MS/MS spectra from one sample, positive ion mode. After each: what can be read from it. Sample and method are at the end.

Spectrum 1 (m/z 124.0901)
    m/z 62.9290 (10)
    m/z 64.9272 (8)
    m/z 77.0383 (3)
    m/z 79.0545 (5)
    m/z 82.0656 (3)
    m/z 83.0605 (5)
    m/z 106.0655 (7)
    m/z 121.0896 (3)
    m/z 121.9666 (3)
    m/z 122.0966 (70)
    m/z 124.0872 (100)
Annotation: Low-mass fragments fit 79.0545 C6H7+. Formula: undetermined. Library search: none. RT = 1426 s

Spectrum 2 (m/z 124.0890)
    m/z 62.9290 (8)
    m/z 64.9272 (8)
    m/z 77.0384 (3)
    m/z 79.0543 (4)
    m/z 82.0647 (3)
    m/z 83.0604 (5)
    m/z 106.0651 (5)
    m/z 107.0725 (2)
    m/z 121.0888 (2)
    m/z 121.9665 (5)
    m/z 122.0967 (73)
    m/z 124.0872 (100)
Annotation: Low-mass fragments fit 79.0543 C6H7+. Formula: undetermined. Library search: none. RT = 1427 s

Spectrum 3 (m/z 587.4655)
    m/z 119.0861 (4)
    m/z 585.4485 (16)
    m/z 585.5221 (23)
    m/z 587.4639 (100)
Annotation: Ion formula C35H64NaO5+; adduct and structure open. A better scan would help confirm this. RT = 1436 s

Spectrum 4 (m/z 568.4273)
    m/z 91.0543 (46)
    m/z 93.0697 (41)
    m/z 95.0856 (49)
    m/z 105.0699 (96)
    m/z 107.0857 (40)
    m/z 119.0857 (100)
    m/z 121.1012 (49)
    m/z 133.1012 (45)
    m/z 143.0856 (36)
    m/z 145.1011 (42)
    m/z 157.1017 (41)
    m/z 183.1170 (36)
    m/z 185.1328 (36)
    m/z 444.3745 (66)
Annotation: Low-mass fragments fit 157.1017 C12H13+, 145.1011 C11H13+, 143.0856 C11H11+, 133.1012 C10H13+, 121.1012 C9H13+, 119.0857 C9H11+, 107.0857 C8H11+, 105.0699 C8H9+, 95.0856 C7H11+, 93.0697 C7H9+, 91.0543 C7H7+. Commonly read as 91.0543 (benzyl or tropylium), though other structures fit. Candidate ion formulas, none certain: C36H59NO2P+, score 0.10. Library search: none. RT = 1436 s

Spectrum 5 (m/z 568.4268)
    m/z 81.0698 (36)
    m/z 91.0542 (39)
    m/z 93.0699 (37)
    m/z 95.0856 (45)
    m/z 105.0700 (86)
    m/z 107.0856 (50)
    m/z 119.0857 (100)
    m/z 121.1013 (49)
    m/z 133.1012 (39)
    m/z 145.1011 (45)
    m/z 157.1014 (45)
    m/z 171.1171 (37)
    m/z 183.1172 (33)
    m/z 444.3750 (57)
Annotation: Low-mass fragments fit 171.1171 C13H15+, 157.1014 C12H13+, 145.1011 C11H13+, 133.1012 C10H13+, 121.1013 C9H13+, 119.0857 C9H11+, 107.0856 C8H11+, 105.0700 C8H9+, 95.0856 C7H11+, 93.0699 C7H9+, 91.0542 C7H7+, 81.0698 C6H9+. Commonly read as 91.0542 (benzyl or tropylium), though other structures fit. Candidate ion formulas, none certain: C38H54N3O+, score 0.28. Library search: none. RT = 1439 s

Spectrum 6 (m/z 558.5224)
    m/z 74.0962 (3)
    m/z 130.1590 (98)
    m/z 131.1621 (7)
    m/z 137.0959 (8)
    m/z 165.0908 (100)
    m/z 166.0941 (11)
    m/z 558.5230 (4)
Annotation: Candidate ion formulas, none certain: C37H68NO2+, score 0.50. The first would be C37H67NO2 as [M+H]+. Under C37H68NO2+: fragments: 165.0908 C10H13O2+, 137.0959 C9H13O+, 130.1590 C8H20N+. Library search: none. RT = 1446 s

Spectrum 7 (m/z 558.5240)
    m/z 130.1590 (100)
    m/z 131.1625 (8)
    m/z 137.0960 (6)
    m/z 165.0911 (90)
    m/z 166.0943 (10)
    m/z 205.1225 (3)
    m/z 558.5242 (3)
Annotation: Candidate ion formulas, none certain: C37H68NO2+, score 0.84. The first would be C37H67NO2 as [M+H]+. Under C37H68NO2+: main product ions: 165.0911 C10H13O2+, 137.0960 C9H13O+, 130.1590 C8H20N+. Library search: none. RT = 1448 s

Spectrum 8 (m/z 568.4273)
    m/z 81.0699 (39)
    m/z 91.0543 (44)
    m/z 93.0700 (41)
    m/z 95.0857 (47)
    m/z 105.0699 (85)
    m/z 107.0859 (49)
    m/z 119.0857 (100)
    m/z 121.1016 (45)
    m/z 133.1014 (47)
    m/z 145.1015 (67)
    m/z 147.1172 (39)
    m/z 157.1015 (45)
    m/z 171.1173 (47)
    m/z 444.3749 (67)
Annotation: Low-mass fragments fit 171.1173 C13H15+, 157.1015 C12H13+, 147.1172 C11H15+, 145.1015 C11H13+, 133.1014 C10H13+, 121.1016 C9H13+, 119.0857 C9H11+, 107.0859 C8H11+, 105.0699 C8H9+, 95.0857 C7H11+, 93.0700 C7H9+, 91.0543 C7H7+, 81.0699 C6H9+. Commonly read as 91.0543 (benzyl or tropylium), though other structures fit. Candidate ion formulas, none certain: C36H59NO2P+, score 0.10. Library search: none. RT = 1452 s

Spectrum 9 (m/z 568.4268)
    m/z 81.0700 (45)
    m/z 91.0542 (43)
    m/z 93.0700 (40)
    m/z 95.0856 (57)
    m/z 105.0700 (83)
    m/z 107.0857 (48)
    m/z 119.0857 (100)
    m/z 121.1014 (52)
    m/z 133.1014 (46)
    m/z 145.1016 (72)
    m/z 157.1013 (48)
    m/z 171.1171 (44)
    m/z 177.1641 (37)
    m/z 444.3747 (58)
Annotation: Low-mass fragments fit 171.1171 C13H15+, 157.1013 C12H13+, 145.1016 C11H13+, 133.1014 C10H13+, 121.1014 C9H13+, 119.0857 C9H11+, 107.0857 C8H11+, 105.0700 C8H9+, 95.0856 C7H11+, 93.0700 C7H9+, 91.0542 C7H7+, 81.0700 C6H9+. Commonly read as 91.0542 (benzyl or tropylium), though other structures fit. Candidate ion formulas, none certain: C38H54N3O+, score 0.27. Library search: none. RT = 1453 s

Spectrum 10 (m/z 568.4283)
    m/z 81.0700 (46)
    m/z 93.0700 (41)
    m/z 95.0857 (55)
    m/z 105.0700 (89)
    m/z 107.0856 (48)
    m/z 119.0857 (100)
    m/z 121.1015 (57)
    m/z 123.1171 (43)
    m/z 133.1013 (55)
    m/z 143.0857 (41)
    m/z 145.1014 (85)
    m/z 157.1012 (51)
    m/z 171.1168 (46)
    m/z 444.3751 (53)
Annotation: Low-mass fragments fit 171.1168 C13H15+, 157.1012 C12H13+, 145.1014 C11H13+, 143.0857 C11H11+, 133.1013 C10H13+, 123.1171 C9H15+, 121.1015 C9H13+, 119.0857 C9H11+, 107.0856 C8H11+, 105.0700 C8H9+, 95.0857 C7H11+, 93.0700 C7H9+, 81.0700 C6H9+. Candidate ion formulas, none certain: C36H59NO2P+, score 0.15. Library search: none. RT = 1455 s

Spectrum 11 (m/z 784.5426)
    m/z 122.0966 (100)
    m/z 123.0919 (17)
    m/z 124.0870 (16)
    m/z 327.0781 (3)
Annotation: Low-mass fragments fit 124.0870 C6H10N3+, 123.0919 C7H11N2+, 122.0966 C8H12N+. Formula: undetermined. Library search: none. RT = 1457 s

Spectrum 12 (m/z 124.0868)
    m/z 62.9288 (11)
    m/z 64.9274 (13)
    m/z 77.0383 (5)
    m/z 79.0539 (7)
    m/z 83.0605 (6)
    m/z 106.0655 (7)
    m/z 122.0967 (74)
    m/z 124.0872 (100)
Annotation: Ion formula probably C6H10N3+. RT = 1466 s

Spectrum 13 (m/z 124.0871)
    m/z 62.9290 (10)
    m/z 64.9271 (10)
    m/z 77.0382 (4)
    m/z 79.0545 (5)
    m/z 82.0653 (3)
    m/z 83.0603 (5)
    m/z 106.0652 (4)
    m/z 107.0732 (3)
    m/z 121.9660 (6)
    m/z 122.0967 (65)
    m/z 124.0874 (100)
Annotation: Ion formula probably C6H10N3+. RT = 1467 s

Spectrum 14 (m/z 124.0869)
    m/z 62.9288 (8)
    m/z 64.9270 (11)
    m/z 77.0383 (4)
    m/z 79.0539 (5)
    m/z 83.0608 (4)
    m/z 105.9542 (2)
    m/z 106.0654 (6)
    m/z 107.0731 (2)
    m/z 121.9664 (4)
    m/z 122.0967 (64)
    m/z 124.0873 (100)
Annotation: Ion formula probably C6H10N3+. RT = 1469 s

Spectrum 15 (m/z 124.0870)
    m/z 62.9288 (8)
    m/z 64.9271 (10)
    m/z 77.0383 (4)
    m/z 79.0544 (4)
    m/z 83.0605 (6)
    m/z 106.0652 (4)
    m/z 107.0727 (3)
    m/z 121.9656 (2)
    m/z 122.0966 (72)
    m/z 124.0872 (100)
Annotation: Ion formula probably C6H10N3+. RT = 1470 s

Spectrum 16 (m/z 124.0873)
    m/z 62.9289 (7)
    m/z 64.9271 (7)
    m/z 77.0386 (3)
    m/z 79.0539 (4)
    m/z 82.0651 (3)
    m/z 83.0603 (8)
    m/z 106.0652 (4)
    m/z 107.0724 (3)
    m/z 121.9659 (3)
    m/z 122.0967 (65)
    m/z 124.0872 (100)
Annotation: Ion formula probably C6H10N3+. RT = 1472 s

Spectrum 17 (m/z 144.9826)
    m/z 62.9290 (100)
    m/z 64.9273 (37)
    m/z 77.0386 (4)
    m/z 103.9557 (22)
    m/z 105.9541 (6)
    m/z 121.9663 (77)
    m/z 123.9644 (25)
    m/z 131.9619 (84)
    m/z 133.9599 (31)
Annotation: Likely inorganic or metal-containing ion. RT = 1472 s

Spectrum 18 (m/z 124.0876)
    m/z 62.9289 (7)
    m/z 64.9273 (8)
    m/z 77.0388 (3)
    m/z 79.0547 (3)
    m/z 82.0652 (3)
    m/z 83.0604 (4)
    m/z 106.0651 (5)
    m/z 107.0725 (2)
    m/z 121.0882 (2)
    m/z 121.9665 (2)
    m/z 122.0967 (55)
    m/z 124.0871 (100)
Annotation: Ion formula probably C6H10N3+. RT = 1473 s

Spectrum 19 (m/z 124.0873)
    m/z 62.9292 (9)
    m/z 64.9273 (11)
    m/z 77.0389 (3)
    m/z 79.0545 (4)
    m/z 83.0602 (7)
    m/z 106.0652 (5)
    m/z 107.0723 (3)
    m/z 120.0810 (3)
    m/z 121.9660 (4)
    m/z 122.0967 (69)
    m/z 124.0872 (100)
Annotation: Ion formula probably C6H10N3+. RT = 1475 s

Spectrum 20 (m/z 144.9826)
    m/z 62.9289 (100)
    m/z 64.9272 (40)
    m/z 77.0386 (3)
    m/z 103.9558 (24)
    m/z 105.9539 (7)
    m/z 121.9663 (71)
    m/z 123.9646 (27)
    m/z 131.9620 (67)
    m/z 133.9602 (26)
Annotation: Likely inorganic or metal-containing ion. RT = 1476 s

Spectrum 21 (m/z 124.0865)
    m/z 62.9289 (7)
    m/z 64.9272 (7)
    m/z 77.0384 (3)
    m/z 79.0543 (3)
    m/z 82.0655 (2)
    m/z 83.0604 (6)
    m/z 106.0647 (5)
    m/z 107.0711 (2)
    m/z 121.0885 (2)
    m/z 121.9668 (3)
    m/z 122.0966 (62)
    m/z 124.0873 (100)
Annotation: Ion formula probably C6H10N3+. The call may need more than this one scan. RT = 1477 s

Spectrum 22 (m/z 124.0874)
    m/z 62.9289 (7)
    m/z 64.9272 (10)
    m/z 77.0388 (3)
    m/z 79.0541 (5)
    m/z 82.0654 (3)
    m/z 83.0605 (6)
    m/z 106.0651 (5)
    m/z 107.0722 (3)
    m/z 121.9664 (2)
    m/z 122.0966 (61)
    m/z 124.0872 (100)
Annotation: Ion formula probably C6H10N3+. RT = 1478 s

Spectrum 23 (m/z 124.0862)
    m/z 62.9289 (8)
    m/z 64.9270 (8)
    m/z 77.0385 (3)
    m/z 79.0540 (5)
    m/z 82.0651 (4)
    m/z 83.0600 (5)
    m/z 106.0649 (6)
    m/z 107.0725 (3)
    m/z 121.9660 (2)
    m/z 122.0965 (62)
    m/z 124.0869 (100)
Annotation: Low-mass fragments fit 83.0600 C4H7N2+, 82.0651 C5H8N+, 79.0540 C6H7+. Formula: undetermined. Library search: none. RT = 1480 s

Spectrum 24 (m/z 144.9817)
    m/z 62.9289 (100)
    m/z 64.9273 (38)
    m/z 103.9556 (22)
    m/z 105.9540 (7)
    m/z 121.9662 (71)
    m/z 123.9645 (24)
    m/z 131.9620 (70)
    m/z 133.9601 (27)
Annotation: Likely inorganic or metal-containing ion. RT = 1480 s

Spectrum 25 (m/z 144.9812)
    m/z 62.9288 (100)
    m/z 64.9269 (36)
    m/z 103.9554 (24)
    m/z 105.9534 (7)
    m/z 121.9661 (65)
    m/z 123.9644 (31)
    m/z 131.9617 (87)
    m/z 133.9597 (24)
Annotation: Likely inorganic or metal-containing ion. RT = 1482 s

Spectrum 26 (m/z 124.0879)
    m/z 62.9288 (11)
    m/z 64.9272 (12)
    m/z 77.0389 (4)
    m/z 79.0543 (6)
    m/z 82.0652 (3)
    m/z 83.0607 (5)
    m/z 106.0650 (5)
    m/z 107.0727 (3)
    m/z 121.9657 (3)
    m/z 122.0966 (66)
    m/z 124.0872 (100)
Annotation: Low-mass fragments fit 83.0607 C4H7N2+, 79.0543 C6H7+, 77.0389 C6H5+. Formula: undetermined. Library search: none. RT = 1485 s

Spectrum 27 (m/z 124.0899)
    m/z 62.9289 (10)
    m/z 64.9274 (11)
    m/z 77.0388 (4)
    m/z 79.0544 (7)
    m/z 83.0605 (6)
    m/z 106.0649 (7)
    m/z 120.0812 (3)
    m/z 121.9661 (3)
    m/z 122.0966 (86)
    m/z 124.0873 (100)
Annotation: Low-mass fragments fit 79.0544 C6H7+. Formula: undetermined. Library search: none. RT = 1488 s

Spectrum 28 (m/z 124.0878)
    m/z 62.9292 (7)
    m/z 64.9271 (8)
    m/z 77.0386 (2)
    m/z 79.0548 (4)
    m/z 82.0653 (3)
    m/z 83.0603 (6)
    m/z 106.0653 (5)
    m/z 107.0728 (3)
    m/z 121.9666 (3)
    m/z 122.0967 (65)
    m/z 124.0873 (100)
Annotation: Ion formula probably C6H10N3+. RT = 1494 s

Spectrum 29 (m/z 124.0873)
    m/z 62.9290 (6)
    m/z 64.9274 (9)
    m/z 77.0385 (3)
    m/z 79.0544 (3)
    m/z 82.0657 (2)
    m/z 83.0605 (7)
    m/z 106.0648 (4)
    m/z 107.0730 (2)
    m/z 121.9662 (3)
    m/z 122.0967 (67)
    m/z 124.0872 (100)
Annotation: Ion formula probably C6H10N3+. RT = 1495 s

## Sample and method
Species: Pseudo-nitzschia multistriata
Instrument: Bruker Daltonics maXis series
Material: cell pellet endo-metabolites
Medium: artificial sea water
Project: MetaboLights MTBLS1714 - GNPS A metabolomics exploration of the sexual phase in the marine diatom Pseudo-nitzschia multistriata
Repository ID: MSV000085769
